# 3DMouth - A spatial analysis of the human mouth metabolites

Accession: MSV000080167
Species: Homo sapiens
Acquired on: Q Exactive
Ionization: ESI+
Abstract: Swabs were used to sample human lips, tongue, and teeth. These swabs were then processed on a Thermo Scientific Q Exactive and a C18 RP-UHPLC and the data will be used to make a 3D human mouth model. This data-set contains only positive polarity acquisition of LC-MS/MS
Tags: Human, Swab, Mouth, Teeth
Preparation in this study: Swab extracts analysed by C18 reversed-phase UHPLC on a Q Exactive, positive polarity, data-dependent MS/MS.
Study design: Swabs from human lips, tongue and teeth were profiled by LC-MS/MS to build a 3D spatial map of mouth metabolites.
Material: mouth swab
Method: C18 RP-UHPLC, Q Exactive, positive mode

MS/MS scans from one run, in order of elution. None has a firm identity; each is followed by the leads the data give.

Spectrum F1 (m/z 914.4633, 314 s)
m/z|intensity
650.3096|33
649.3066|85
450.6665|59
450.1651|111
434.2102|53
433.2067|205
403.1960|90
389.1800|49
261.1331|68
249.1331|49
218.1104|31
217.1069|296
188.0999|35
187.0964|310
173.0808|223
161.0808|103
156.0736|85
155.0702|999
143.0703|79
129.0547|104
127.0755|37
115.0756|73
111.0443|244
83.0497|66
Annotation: C41H72NO21+; most likely C41H68O21 as [M+NH4]+. No structure assigned. (p = 0.90).
Peaks:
- 83.0497 C5H7O+
- 111.0443 C6H7O2+
- 115.0756 C6H11O2+
- 129.0547 C6H9O3+
- 143.0703 C7H11O3+
- 161.0808 C7H13O4+
- 187.0964 C9H15O4+
- 217.1069 C10H17O5+
- 249.1331 C11H21O6+
- 261.1331 C12H21O6+
- 450.1651 C18H28NO12+
- 649.3066 C30H49O15+

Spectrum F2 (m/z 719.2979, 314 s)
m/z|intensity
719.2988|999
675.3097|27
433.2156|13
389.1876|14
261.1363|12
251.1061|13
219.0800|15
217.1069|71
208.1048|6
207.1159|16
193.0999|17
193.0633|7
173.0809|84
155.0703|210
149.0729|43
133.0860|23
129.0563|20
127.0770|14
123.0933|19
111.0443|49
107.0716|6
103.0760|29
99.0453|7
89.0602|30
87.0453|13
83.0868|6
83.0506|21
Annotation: Losses from the precursor: CO2 to 675.3097. By mass alone: 123.0933 C7H11N2+, 89.0602 C4H9O2+, 87.0453 C4H7O2+.

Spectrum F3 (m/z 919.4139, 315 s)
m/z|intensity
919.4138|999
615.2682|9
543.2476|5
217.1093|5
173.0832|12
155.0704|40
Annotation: C41H68NaO21+; most likely C41H68O21 as [M+Na]+. No structure assigned. Another ion of the same compound would help confirm this. (p = 0.84).
Peaks:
- 217.1093 C10H17O5+
- 919.4138 C41H68NaO21+ precursor
